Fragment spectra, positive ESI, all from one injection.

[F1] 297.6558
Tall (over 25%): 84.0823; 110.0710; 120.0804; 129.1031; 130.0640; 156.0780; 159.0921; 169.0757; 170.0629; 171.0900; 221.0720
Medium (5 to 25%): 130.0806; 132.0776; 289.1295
No formula scored well. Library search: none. It comes off at 4.5 min.

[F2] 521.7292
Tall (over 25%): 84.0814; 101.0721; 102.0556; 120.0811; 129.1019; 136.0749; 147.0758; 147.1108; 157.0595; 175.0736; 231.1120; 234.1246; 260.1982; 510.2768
Low-mass fragments fit 102.0556 C4H8NO2+, 101.0721 C4H9N2O+, 84.0814 C5H10N+. Often a marker: 84.0814 (lysine or pipecolate immonium); isomers are possible. No formula scored well. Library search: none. It comes off at 4.5 min.

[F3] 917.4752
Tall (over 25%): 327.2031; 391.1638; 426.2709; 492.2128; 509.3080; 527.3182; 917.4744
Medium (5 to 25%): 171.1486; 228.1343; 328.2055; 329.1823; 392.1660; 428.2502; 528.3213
C39H69N10O13S+; most likely C39H68N10O13S as [M+H]+. No structure assigned. Estimated probability 0.77. It comes off at 4.5 min.
Structure candidates for C39H68N10O13S [M+H]+, most likely first: 15% CSCCC(NC(=O)C(CO)NC(=O)C1CCCN1C(=O)C(NC(=O)C(NC(=O)C(CCC(N)=O)NC(=O)C(NC(=O)C(N)C(C)C)C(C)C)C(C)C)C(C)O)C(=O)NCC(=O)O (in silico); 85% not listed
Fragment ions: m/z 171.1486 C9H19N2O+; m/z 917.4744 precursor

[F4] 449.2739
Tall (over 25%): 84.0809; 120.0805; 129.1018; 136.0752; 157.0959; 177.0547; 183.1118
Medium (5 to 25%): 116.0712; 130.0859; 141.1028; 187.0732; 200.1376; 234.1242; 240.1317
Low-mass fragments fit 116.0712 C5H10NO2+, 84.0809 C5H10N+. Often a marker: 84.0809 (lysine or pipecolate immonium); isomers are possible. No formula scored well. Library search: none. It comes off at 4.5 min.

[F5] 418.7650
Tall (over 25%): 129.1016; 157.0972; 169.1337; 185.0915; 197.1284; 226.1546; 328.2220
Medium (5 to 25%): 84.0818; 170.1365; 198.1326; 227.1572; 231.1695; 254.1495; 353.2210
Low-mass fragments fit 84.0818 C5H10N+. No formula scored well. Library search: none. It comes off at 4.6 min.

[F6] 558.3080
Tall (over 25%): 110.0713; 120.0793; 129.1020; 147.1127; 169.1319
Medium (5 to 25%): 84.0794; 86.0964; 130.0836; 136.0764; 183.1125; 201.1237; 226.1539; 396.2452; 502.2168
Low-mass fragments fit 86.0964 C5H12N+, 84.0794 C5H10N+. Often a marker: 86.0964 (leucine or isoleucine immonium), 84.0794 (lysine or pipecolate immonium); isomers are possible. No formula scored well. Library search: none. It comes off at 4.7 min.

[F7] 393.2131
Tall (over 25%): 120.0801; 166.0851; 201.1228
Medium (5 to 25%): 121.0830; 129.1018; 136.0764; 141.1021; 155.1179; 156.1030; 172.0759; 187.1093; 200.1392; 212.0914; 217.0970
[M+H]+ of C19H28N4O5; a weak lead is Leu-Asn-Phe, CC(C)CC(N)C(=O)NC(CC(N)=O)C(=O)NC(Cc1ccccc1)C(=O)O or something close to it. Estimated probability 0.52. It comes off at 4.8 min.
Fragment ions: m/z 136.0764 C8H10NO+; m/z 141.1021 C7H13N2O+; m/z 155.1179 C8H15N2O+; m/z 156.1030 C8H14NO2+; m/z 172.0759 C11H10NO+; m/z 187.1093 C8H15N2O3+; m/z 200.1392 C9H18N3O2+; m/z 201.1228 C9H17N2O3+; m/z 212.0914 C10H14NO4+; m/z 217.0970 C12H13N2O2+

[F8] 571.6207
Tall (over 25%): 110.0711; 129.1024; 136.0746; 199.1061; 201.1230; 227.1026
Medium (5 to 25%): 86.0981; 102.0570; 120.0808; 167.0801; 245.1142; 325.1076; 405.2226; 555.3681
No formula scored well. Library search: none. It comes off at 4.8 min.

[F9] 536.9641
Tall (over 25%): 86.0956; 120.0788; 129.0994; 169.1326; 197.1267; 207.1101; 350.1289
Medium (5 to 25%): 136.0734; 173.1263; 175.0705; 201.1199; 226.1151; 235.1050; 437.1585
Low-mass fragments fit 86.0956 C5H12N+. Often a marker: 86.0956 (leucine or isoleucine immonium); isomers are possible. No formula scored well. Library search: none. It comes off at 5.2 min.

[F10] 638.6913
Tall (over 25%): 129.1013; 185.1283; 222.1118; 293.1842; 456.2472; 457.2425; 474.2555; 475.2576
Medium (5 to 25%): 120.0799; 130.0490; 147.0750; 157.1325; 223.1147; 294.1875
Low-mass fragments fit 147.0750 C5H11N2O3+. No formula scored well. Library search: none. It comes off at 5.2 min.

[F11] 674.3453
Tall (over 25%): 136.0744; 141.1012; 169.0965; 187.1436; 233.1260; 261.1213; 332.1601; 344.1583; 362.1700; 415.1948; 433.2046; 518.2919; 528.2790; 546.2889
No formula scored well. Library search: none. It comes off at 5.2 min.

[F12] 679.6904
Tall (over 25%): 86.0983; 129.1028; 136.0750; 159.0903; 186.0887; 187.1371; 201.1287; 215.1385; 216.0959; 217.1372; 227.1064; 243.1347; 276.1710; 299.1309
No formula scored well. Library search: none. It comes off at 5.3 min.

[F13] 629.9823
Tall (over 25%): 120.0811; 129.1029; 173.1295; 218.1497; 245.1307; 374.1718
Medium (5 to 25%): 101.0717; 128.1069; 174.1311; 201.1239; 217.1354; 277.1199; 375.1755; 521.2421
Low-mass fragments fit 101.0717 C4H9N2O+. No formula scored well. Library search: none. It comes off at 5.5 min.

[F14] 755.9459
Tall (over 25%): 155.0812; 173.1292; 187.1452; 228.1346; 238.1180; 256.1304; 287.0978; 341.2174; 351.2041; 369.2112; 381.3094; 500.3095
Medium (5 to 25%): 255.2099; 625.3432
No formula scored well. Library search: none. It comes off at 5.6 min.

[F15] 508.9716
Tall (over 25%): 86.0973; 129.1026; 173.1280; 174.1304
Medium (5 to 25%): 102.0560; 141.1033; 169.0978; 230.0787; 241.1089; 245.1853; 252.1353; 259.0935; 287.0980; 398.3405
Low-mass fragments fit 141.1033 C7H13N2O+, 102.0560 C4H8NO2+, 86.0973 C5H12N+. Often a marker: 86.0973 (leucine or isoleucine immonium); isomers are possible. No formula scored well. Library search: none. It comes off at 5.7 min.

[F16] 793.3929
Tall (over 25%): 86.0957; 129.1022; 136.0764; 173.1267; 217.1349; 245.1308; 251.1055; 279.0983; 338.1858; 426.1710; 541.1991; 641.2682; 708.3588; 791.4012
Low-mass fragments fit 86.0957 C5H12N+. Often a marker: 86.0957 (leucine or isoleucine immonium); isomers are possible. No formula scored well. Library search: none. It comes off at 5.8 min.

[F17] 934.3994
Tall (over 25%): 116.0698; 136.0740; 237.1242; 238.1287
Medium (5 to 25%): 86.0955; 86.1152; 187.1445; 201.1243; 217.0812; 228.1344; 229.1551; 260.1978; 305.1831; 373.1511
Low-mass fragments fit 116.0698 C5H10NO2+, 86.0955 C5H12N+. Often a marker: 86.0955 (leucine or isoleucine immonium); isomers are possible. No formula scored well. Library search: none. It comes off at 6.7 min.

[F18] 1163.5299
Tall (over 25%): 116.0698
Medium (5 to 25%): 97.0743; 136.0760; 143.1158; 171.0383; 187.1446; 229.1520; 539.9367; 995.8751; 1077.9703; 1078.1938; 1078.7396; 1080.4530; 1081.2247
Low-mass fragments fit 116.0698 C5H10NO2+. No formula scored well. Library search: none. It comes off at 6.8 min.

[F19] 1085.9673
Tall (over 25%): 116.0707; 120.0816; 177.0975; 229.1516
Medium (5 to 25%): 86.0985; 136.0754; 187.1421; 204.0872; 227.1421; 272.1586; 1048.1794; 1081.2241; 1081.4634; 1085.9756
Low-mass fragments fit 116.0707 C5H10NO2+. No formula scored well. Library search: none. It comes off at 6.8 min.

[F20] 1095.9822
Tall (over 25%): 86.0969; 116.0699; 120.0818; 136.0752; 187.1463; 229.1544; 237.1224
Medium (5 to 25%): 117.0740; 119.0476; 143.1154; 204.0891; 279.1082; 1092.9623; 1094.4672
Low-mass fragments fit 116.0699 C5H10NO2+, 86.0969 C5H12N+. Often a marker: 86.0969 (leucine or isoleucine immonium); isomers are possible. No formula scored well. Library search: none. It comes off at 6.9 min.

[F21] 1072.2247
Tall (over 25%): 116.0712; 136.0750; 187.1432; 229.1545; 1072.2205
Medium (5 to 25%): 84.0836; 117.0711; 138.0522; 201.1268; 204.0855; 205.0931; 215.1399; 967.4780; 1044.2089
Low-mass fragments fit 116.0712 C5H10NO2+. No formula scored well. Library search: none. It comes off at 7.0 min.

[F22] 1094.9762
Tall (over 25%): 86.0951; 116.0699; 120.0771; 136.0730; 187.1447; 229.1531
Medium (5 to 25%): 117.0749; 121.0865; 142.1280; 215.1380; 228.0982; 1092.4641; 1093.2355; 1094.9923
Low-mass fragments fit 116.0699 C5H10NO2+, 86.0951 C5H12N+. Often a marker: 86.0951 (leucine or isoleucine immonium); isomers are possible. No formula scored well. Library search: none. It comes off at 7.0 min.

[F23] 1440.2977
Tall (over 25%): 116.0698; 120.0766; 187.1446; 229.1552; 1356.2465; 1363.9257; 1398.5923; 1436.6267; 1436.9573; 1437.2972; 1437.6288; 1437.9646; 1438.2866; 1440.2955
Low-mass fragments fit 116.0698 C5H10NO2+. No formula scored well. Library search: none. It comes off at 7.1 min.

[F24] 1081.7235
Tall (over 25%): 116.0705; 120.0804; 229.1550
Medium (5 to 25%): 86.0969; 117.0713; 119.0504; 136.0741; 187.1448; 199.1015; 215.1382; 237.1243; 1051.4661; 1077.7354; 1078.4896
Low-mass fragments fit 116.0705 C5H10NO2+, 86.0969 C5H12N+. Often a marker: 86.0969 (leucine or isoleucine immonium); isomers are possible. No formula scored well. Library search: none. It comes off at 7.7 min.

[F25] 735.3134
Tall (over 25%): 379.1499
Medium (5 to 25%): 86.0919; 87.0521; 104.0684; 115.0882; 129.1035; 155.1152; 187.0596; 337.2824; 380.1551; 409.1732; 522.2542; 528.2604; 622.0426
No formula scored well. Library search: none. It comes off at 8.2 min.

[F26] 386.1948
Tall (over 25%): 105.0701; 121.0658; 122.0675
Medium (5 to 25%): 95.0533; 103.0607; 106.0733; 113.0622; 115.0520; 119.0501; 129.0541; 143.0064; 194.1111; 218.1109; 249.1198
Low-mass fragments fit 121.0658 C8H9O+, 105.0701 C8H9+. No formula scored well. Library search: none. It comes off at 8.6 min.

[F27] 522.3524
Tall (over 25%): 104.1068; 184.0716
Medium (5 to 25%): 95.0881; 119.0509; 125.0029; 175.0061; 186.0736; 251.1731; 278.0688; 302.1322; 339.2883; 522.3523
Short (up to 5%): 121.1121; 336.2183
Ion formula probably C26H53NO7P+. Estimated probability 0.74. It comes off at 8.8 min.
Fragment ions: m/z 104.1068 C5H14NO+; m/z 184.0716 C5H15NO4P+; m/z 339.2883 C21H39O3+; m/z 522.3523 precursor

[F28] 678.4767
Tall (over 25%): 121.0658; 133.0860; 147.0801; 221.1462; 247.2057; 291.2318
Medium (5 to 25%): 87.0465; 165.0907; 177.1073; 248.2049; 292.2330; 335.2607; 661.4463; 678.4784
Ion formula probably C35H68NO11+. Likely class: Phenol ethers. Estimated probability 0.74. It comes off at 9.3 min.
Fragment ions: m/z 121.0658 C8H9O+; m/z 133.0860 C6H13O3+; m/z 147.0801 C10H11O+; m/z 165.0907 C10H13O2+; m/z 247.2057 C17H27O+; m/z 291.2318 C19H31O2+; m/z 661.4463 C35H65O11+ (loss of NH3); m/z 678.4784 precursor

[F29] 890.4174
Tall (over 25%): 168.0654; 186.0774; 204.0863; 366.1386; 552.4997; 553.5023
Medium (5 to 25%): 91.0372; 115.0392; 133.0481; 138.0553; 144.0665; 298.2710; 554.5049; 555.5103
Low-mass fragments fit 115.0392 C5H7O3+. No formula scored well. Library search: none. It comes off at 10.7 min.

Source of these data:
Species: Solanum tuberosum
Mass spectrometer: maXis Impact
Study design: Metabolites of potato tubers were profiled by C18 LC-MS/MS in positive mode. Six potato types with white, red or purple flesh were compared after six processing methods (raw, baked, fried, chipped, microwaved, steamed), with three replicates each.
This injection: strain: Atlantic; method: C18 reversed-phase, positive polarity, maXis Impact; material: potato tuber; treatment: Baked; flesh color: White
Data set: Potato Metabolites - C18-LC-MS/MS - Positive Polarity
Keywords: Potato metabolites
MassIVE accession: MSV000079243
